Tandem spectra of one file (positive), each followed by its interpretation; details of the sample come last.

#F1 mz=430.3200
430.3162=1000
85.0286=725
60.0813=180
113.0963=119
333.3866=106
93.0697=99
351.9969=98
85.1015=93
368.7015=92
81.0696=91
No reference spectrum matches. No confident formula. By mass alone: 113.0963 C7H13O+, 93.0697 C7H9+, 85.1015 C6H13+, 85.0286 C4H5O2+, 81.0696 C6H9+, 60.0813 C3H10N+. Often a marker: 85.0286 (the acylcarnitine marker); isomers are possible. Retention time: 4.2 min.

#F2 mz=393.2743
70.0654=1000 C4H8N+
87.0918=480 C4H11N2+
375.2619=363
357.2535=280 C22H33N2O2+ (loss of 2 H2O)
393.2763=194 C22H37N2O4+ precursor
328.2273=148 C21H30NO2+ (loss of CH7NO2)
88.0758=140 C4H10NO+
93.0700=64 C7H9+
109.1013=62 C8H13+
95.0855=61 C7H11+
Ion C22H37N2O4+, likely [M+H]+ of C22H36N2O4; structure open. (p = 0.83). Retention time: 4.2 min.

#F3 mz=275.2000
275.2003=1000 C18H27O2+ precursor
217.0323=379
133.1010=264 C10H13+ (loss of C8H14O2)
244.0427=240
119.0857=193 C9H11+ (loss of C9H16O2)
105.0698=191 C8H9+ (loss of C10H18O2)
200.0295=183
231.0475=180
202.0321=164
147.1167=163 C11H15+ (loss of C7H12O2)
Composition C18H27O2+; not identified further. (p = 0.99). Retention time: 4.2 min.

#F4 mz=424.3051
371.2580=1000 C24H35O3+ (loss of 2 H2O + NH3)
353.2474=358 C24H33O2+ (loss of H9NO3)
335.2372=121 C24H31O+ (loss of H11NO4)
372.2612=84
Likely 3-Dehydrocholic acid, CC(CCC(=O)O)C1CCC2C3C(O)CC4CC(=O)CCC4(C)C3CC(O)C12C or a close isomer (C24H38O5, [M+NH4]+). (p = 0.88). Retention time: 4.2 min.
Possible structures for C24H38O5 [M+NH4]+ (probability): 39% 3-Dehydrocholic acid, CC(CCC(=O)O)C1CCC2C3C(O)CC4CC(=O)CCC4(C)C3CC(O)C12C; 61% none of these

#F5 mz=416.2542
219.1745=1000 C15H23O+ (loss of C8H11N3O3)
198.0870=452 C8H12N3O3+
416.2578=129 C23H34N3O4+ precursor
152.0814=71 C7H10N3O+
110.0715=61 C5H8N3+
167.0706=51 C9H11O3+
Ion C23H34N3O4+, likely [M+H]+ of C23H33N3O4; structure open. (p = 0.76). Retention time: 4.2 min.
Possible structures for C23H33N3O4 [M+H]+ (probability): 11% CC(=O)NC(Cc1cncn1Cc1cc(C(C)(C)C)c(O)c(C(C)(C)C)c1)C(=O)O (in silico); 4% CC(=O)NC(Cc1cn(Cc2cc(C(C)(C)C)c(O)c(C(C)(C)C)c2)cn1)C(=O)O (in silico); 85% none of these

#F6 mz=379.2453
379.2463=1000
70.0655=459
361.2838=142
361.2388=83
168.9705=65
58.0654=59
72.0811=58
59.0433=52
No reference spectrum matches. No confident formula. By mass alone: 72.0811 C4H10N+, 70.0655 C4H8N+, 58.0654 C3H8N+. Often a marker: 70.0655 (proline immonium); isomers are possible. Retention time: 4.2 min.

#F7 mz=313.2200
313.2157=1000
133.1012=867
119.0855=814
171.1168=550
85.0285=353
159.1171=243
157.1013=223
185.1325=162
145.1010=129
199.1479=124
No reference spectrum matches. Formula candidates: C18H33O2S+ (score 0.12, explains 82%). By mass alone: 85.0285 C4H5O2+. Retention time: 4.3 min.

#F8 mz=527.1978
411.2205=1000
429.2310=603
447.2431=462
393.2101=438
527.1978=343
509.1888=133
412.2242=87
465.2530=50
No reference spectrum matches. Formula candidates: C25H36ClN2O6S+ (score 0.12, explains 84%). Neutral losses: H2O to 509.1888, SO3 to 447.2431. Retention time: 4.3 min.

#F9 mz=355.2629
95.0855=1000 C7H11+
81.0701=840 C6H9+
146.1045=562
85.0286=546 C4H5O2+
160.1206=511
214.1673=489
228.1830=474
107.0856=459 C8H11+
105.0698=443 C8H9+
121.1014=428 C9H13+
Ion formula probably C24H35O2+. (p = 0.84). Retention time: 4.3 min.

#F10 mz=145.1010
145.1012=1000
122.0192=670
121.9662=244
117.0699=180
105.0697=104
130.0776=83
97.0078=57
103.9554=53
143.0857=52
Composition C11H13+; not identified further. A better scan would help confirm this. Retention time: 4.3 min.

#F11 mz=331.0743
228.0479=1000 C13H10NOS+ (loss of C3H5NO3)
274.0526=214 C14H12NO3S+ (loss of C2H3NO)
331.0763=124 C16H15N2O4S+ precursor
229.0506=51
Ion formula probably C16H15N2O4S+. (p = 0.70). Retention time: 4.4 min.
Possible structures for C16H14N2O4S [M+H]+ (probability): 12% CC(C(=O)NCC(=O)O)c1ccc2oc(-c3cccs3)nc2c1 (in silico); 88% none of these

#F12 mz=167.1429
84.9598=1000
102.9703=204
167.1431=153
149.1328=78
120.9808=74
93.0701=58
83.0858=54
Composition C11H19O+; not identified further. Some main peaks are unassigned, so the spectrum may be mixed. Retention time: 4.4 min.

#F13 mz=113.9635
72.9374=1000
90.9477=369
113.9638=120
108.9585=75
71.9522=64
Reads as iron adduct ion (FeC2H4NO+). (p = 0.97). Retention time: 4.5 min.

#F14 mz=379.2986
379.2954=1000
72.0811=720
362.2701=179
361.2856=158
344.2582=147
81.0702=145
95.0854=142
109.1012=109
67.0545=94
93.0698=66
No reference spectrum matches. No confident formula. By mass alone: 109.1012 C8H13+, 95.0854 C7H11+, 93.0698 C7H9+, 81.0702 C6H9+, 72.0811 C4H10N+, 67.0545 C5H7+. Retention time: 4.5 min.

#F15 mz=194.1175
194.1176=1000 C11H16NO2+ precursor
135.0441=663 C8H7O2+ (loss of C3H9N)
58.0656=182 C3H8N+ (loss of C8H8O2)
71.9522=35
107.0492=29 C7H7O+ (loss of C4H9NO)
Tentatively (4-carboxyphenyl)methyl-trimethylazanium, C[N+](C)(C)Cc1ccc(C(=O)O)cc1 (C11H16NO2, [M]+). (p = 0.57). Retention time: 4.5 min.
Possible structures for C11H16NO2 [M]+ (probability): 57% (4-carboxyphenyl)methyl-trimethylazanium, C[N+](C)(C)Cc1ccc(C(=O)O)cc1; 6% (3-carboxyphenyl)methyl-trimethylazanium, C[N+](C)(C)Cc1cccc(C(=O)O)c1; 37% none of these

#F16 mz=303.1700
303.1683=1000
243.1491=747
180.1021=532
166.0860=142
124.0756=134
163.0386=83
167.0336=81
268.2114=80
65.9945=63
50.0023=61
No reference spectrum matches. Formula candidates: C17H23N2O3+ (score 0.87, explains 78%). If right, neutral C17H22N2O3, [M+H]+. Assuming C17H23N2O3+: assigned ions: 243.1491 C15H19N2O+, 180.1021 C10H14NO2+, 166.0860 C9H12NO2+, 163.0386 C9H7O3+, 124.0756 C7H10NO+, 50.0023 C3N+. Neutral losses: C2H4O2 to 243.1491. Retention time: 4.5 min.

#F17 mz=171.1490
171.1491=1000 C9H19N2O+ precursor
89.0710=899 C3H9N2O+ (loss of C6H10)
72.0447=579 C3H6NO+ (loss of C6H13N)
148.9773=446
143.0854=234
156.0935=214
83.0857=120 C6H11+ (loss of C3H8N2O)
129.0693=78
130.9665=71
91.9124=69
Tentatively 3-Cyclohexyl-1,1-dimethylurea, CN(C)C(=O)NC1CCCCC1 (C9H18N2O, [M+H]+). (p = 0.55). Retention time: 4.6 min.
Possible structures for C9H18N2O [M+H]+ (probability): 55% 3-Cyclohexyl-1,1-dimethylurea, CN(C)C(=O)NC1CCCCC1; 45% none of these

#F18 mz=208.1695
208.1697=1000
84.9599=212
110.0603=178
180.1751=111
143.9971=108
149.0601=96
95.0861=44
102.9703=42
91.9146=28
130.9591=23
Composition C13H22NO+; not identified further. A better scan would help confirm this. Retention time: 4.6 min.

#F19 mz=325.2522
325.2527=1000 C23H33O+ precursor
307.2421=412 C23H31+ (loss of H2O)
147.1168=316 C11H15+ (loss of C12H18O)
202.0846=165
159.1175=140 C12H15+ (loss of C11H18O)
109.1010=123 C8H13+
211.1483=122 C16H19+ (loss of C7H14O)
161.1331=112 C12H17+ (loss of C11H16O)
145.1011=104 C11H13+ (loss of C12H20O)
145.9294=90
Ion formula probably C23H33O+. (p = 0.70). Retention time: 4.7 min.

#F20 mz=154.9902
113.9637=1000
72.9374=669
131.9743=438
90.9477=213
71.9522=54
Likely inorganic or metal-containing ion. (p = 0.80). Retention time: 4.7 min.

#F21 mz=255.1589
195.1381=1000 C12H19O2+ (loss of C2H4O2)
109.1012=193 C8H13+ (loss of C6H10O4)
149.1329=60 C11H17+ (loss of C3H6O4)
151.1480=60 C11H19+ (loss of C3H4O4)
167.1440=57 C11H19O+ (loss of C3H4O3)
191.1432=55 C13H19O+ (loss of CH2O2 + H2O)
232.9290=51
196.1410=48
139.0756=46 C8H11O2+ (loss of C6H12O2)
137.0965=46 C9H13O+ (loss of C5H10O3)
Ion C14H23O4+, likely [M+H]+ of C14H22O4; structure open. (p = 0.88). Retention time: 4.8 min.

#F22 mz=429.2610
429.2610=1000 C24H38NaO5+ precursor
85.0285=263 C4H5O2+
60.0812=49
287.2218=48 C16H31O4+ (loss of C8H7NaO)
109.1007=17 C8H13+
81.0702=16 C6H9+
97.1006=15 C7H13+
205.1945=14 C15H25+
67.0545=12 C5H7+
178.1383=11
Ion C24H38NaO5+, likely [M+Na]+ of C24H38O5; structure open. A better scan would help confirm this. (p = 0.75). Retention time: 4.9 min.
Possible structures for C24H38O5 [M+Na]+ (probability): 11% 3-alpha-7-beta-12-keto, CC(CCC(=O)O)C1CCC2C3C(O)CC4CC(O)CCC4(C)C3CC(=O)C12C; 89% none of these

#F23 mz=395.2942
395.2940=1000 C27H39O2+ precursor
100.0757=433
157.1018=227 C12H13+
81.0701=183 C6H9+
95.0856=105 C7H11+
145.1006=94 C11H13+
107.0854=91 C8H11+
159.1169=91 C12H15+
93.0699=90 C7H9+
169.1009=89 C13H13+
Composition C27H39O2+; not identified further. (p = 0.95). Retention time: 4.9 min.

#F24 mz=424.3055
371.2579=1000 C24H35O3+ (loss of 2 H2O + NH3)
353.2477=318 C24H33O2+ (loss of H9NO3)
95.0856=125 C7H11+
389.2683=125 C24H37O4+ (loss of H2O + NH3)
335.2371=76 C24H31O+ (loss of H11NO4)
372.2616=67
107.0853=58 C8H11+
203.1806=58
109.1013=55 C8H13+
133.1011=50 C10H13+
Likely 3-Dehydrocholic acid, CC(CCC(=O)O)C1CCC2C3C(O)CC4CC(=O)CCC4(C)C3CC(O)C12C or a close isomer (C24H38O5, [M+NH4]+). Class: Steroids and steroid derivatives. (p = 0.80). Retention time: 4.9 min.
Possible structures for C24H38O5 [M+NH4]+ (probability): 33% 3-Dehydrocholic acid, CC(CCC(=O)O)C1CCC2C3C(O)CC4CC(=O)CCC4(C)C3CC(O)C12C; 67% none of these

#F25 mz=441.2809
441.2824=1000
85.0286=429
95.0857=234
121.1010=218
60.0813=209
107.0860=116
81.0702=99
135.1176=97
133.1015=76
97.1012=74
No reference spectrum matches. No confident formula. By mass alone: 133.1015 C10H13+, 121.1010 C9H13+, 107.0860 C8H11+, 97.1012 C7H13+, 95.0857 C7H11+, 85.0286 C4H5O2+, 81.0702 C6H9+, 60.0813 C3H10N+. Often a marker: 85.0286 (the acylcarnitine marker); isomers are possible. Retention time: 4.9 min.

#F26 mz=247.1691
247.1693=1000 C16H23O2+ precursor
124.0867=538
119.0858=438 C9H11+ (loss of C7H12O2)
187.1478=385 C14H19+ (loss of C2H4O2)
211.1486=379 C16H19+ (loss of 2 H2O)
133.1012=326 C10H13+ (loss of C6H10O2)
229.1583=274 C16H21O+ (loss of H2O)
105.0700=262 C8H9+ (loss of C8H14O2)
101.0599=260 C5H9O2+ (loss of C11H14)
147.1168=257 C11H15+ (loss of C5H8O2)
Composition C16H23O2+; not identified further. (p = 1.00). Retention time: 4.9 min.

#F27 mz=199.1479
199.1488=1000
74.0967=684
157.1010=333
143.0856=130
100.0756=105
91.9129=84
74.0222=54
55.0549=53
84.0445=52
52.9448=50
Composition C15H19+; not identified further. A better scan would help confirm this. Retention time: 5.0 min.

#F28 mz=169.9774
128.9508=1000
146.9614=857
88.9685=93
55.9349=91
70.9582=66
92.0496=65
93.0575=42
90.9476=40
Likely inorganic or metal-containing ion. (p = 0.80). Retention time: 5.0 min.

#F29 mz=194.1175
194.1177=1000 C11H16NO2+ precursor
135.0441=661 C8H7O2+ (loss of C3H9N)
58.0656=202 C3H8N+ (loss of C8H8O2)
111.9683=70
71.9522=33
129.9789=30
Tentatively (4-carboxyphenyl)methyl-trimethylazanium, C[N+](C)(C)Cc1ccc(C(=O)O)cc1 (C11H16NO2, [M]+). (p = 0.58). Retention time: 5.0 min.
Possible structures for C11H16NO2 [M]+ (probability): 58% (4-carboxyphenyl)methyl-trimethylazanium, C[N+](C)(C)Cc1ccc(C(=O)O)cc1; 6% (3-carboxyphenyl)methyl-trimethylazanium, C[N+](C)(C)Cc1cccc(C(=O)O)c1; 36% none of these

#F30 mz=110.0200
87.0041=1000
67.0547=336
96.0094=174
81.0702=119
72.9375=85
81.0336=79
Reads as magnesium adduct ion (MgC2H4N3O+). A better scan would help confirm this. (p = 0.90). Retention time: 5.0 min.

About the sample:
Species: Mus musculus
Mass spectrometer: Q Exactive
Setting: normal light:dark cycle
Treatment: heat-killed Mycobacterium vaccae immunization (vs vehicle)
Strain: C57BL/6N
Time: day 62
Latitude and longitude as deposited: 40.10 N, 107.25 W
Social defeat: SHC
Material: feces
Method: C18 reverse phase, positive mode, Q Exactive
Project: ONR Primary - Stool
Repository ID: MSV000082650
